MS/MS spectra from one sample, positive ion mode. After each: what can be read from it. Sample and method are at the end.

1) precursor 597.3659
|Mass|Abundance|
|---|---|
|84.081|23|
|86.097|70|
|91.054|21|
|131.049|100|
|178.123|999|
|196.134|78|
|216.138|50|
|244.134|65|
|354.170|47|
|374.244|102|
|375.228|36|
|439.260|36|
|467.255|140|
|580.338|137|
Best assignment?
Tentative formulas, best first: C33H49N4O6+, score 0.78. If C33H49N4O6+: fragments: 580.338 C33H46N3O6+, 467.255 C27H35N2O5+, 374.244 C21H32N3O3+, 354.170 C21H24NO4+, 244.134 C15H18NO2+, 216.138 C14H18NO+, 196.134 C11H18NO2+, 178.123 C11H16NO+, 131.049 C9H7O+, 86.097 C5H12N+. Mass differences fit NH3 to 580.338. Eluted at 7.7 min.

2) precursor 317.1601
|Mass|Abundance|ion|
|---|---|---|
|95.086|75|C7H11+|
|97.065|241|C6H9O+|
|99.044|102|C5H7O2+|
|102.055|185||
|107.086|69|C8H11+|
|109.101|117|C8H13+|
|119.086|72|C9H11+|
|123.044|107|C7H7O2+|
|137.060|85|C8H9O2+|
|137.096|73|C9H13O+|
|139.075|70|C8H11O2+|
|141.055|999|C7H9O3+|
|147.117|177|C11H15+|
|155.070|78|C8H11O3+|
|159.065|363|C7H11O4+|
|165.055|67|C9H9O3+|
|171.117|67|C13H15+|
|187.060|788|C8H11O5+|
|195.138|75|C12H19O2+|
|197.117|174|C11H17O3+|
|197.133|80||
|225.110|92||
|239.126|150||
|243.123|944|C12H19O5+ loss of C3H6O2|
|257.137|295||
|281.190|93||
|285.132|159||
|299.201|86||
What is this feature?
Likely formula C15H24O7 ([M+H]+, ion C15H25O7+). Eluted at 7.7 min.

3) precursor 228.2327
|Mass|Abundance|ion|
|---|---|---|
|79.054|7||
|81.070|175|C6H9+|
|83.086|37|C6H11+|
|85.101|134|C6H13+|
|88.076|48|C4H10NO+|
|95.086|219|C7H11+|
|97.101|19|C7H13+|
|102.055|17||
|102.091|8||
|107.086|9|C8H11+|
|109.101|50|C8H13+|
|119.086|8||
|123.117|12|C9H15+|
|127.112|24|C8H15O+|
|133.101|8||
|135.081|9||
|137.133|25||
|155.143|93|C10H19O+ loss of C4H11N|
|165.127|7||
|168.175|14|C11H22N+ loss of C3H8O|
|175.148|9||
|193.086|29||
|193.122|31||
|196.059|10||
|210.222|99|C14H28N+ loss of H2O|
|211.097|147||
|211.133|11||
|228.233|999|C14H30NO+ (precursor)|
Which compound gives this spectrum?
Likely formula C14H29NO ([M+H]+, ion C14H30NO+). Eluted at 7.7 min.

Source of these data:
Source given for the study: environmental samples
MS platform: Q Exactive
Study design: Non-targeted metabolomics of dissolved organic matter extracted from coral reef seawater in Curacao. The runs are environmental samples with blanks and a pooled QC, and no experimental groups are defined.
Preparation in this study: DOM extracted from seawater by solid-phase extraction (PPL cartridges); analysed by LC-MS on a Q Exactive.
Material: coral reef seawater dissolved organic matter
Method: Q Exactive LC-MS
Setting: coral reef
Extract: solid-phase extraction (PPL)
Data set: DOM - Curacao Coral Reef
